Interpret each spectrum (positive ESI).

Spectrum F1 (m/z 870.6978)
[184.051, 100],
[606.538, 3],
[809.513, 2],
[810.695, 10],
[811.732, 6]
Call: Ion formula probably C50H97NO8P+. This scan alone may not settle the call. Retention 24.4 min.

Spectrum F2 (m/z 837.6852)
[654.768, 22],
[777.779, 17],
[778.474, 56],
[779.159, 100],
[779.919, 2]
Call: Composition C47H95N2NaO6P+; not identified further. This scan alone may not settle the call. Some main peaks are unassigned, so the spectrum may be mixed. Retention 24.4 min.

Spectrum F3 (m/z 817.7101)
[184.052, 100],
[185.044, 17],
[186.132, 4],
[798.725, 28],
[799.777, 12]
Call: Ion formula probably C47H96N2O6P+. The selected precursor is its M+2 isotope peak. Retention 24.4 min.

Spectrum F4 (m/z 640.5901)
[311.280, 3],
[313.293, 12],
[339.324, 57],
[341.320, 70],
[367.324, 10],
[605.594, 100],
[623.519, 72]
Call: Ion formula probably C39H78NO5+. Some main peaks are unassigned, so the spectrum may be mixed. Retention 24.4 min.

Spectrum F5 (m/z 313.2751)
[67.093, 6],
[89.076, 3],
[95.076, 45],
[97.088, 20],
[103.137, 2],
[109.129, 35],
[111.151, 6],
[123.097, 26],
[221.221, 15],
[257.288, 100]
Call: Ion formula probably C19H37O3+. This scan alone may not settle the call. Some main peaks are unassigned, so the spectrum may be mixed. Retention 24.4 min.

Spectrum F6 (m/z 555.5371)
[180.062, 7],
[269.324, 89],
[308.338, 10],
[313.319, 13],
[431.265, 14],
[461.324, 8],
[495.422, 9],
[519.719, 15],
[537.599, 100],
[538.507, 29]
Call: Ion formula probably C35H71O4+. Another ion of the same compound would help confirm this. Some main peaks are unassigned, so the spectrum may be mixed. Retention 24.4 min.

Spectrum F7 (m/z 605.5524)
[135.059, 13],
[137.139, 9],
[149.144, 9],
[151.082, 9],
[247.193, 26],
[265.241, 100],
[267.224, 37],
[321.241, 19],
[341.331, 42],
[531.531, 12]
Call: Composition C39H73O4+; not identified further. This scan alone may not settle the call. Some main peaks are unassigned, so the spectrum may be mixed. Retention 24.4 min.

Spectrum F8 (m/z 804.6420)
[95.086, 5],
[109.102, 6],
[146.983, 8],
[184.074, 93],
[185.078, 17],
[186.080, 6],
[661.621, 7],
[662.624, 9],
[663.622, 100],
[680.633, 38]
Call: Precursor loses C2H8NO4P to 663.622. Low-mass fragments fit 95.086 C7H11+. No formula scored well. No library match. Retention 24.5 min.

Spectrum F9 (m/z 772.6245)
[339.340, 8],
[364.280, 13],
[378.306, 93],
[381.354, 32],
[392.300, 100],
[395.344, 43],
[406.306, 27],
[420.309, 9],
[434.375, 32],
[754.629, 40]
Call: Ion formula probably C44H87NO7P+. This scan alone may not settle the call. Retention 24.5 min.

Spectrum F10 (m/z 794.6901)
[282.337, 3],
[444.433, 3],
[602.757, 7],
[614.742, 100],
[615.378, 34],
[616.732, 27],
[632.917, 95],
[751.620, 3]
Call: Composition C48H92NO7+; not identified further. This scan alone may not settle the call. Some main peaks are unassigned, so the spectrum may be mixed. Retention 24.6 min.

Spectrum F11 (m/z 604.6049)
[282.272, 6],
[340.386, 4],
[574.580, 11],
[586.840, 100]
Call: Composition C40H78NO2+; not identified further. This scan alone may not settle the call. Some main peaks are unassigned, so the spectrum may be mixed. Retention 24.6 min.

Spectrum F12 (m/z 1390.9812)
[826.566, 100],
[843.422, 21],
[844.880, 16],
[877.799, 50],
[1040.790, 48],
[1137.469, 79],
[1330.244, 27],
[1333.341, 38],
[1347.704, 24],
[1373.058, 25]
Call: Ion formula probably C75H142NO17P2+. This scan alone may not settle the call. Retention 24.7 min.

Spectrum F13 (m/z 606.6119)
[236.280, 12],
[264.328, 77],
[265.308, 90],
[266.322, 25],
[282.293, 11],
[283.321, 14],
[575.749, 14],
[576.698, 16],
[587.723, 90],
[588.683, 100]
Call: Reads as inorganic or metal-containing ion. Retention 24.7 min.

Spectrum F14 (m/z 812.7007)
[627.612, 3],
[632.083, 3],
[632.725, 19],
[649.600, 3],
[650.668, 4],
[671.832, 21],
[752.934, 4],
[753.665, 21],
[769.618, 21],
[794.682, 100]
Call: Ion formula probably C48H94NO8+. Retention 24.7 min.

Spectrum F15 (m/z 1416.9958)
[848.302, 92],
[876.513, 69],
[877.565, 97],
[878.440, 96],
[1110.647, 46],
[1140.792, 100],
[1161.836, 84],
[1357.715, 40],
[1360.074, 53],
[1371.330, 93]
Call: Ion formula probably C77H144NO17P2+. Retention 24.7 min.

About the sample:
Organism: Homo sapiens
Instrument: LTQ Orbitrap Velos
Preparation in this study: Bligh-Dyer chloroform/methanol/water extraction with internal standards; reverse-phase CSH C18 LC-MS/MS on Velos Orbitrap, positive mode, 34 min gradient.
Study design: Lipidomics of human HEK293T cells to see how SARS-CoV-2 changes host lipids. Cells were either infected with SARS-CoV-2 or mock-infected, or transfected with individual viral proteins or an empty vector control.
Material: cells
Strain: HEK293T
Treatment: viral protein orf9c plasmid
Time: 48 h
Data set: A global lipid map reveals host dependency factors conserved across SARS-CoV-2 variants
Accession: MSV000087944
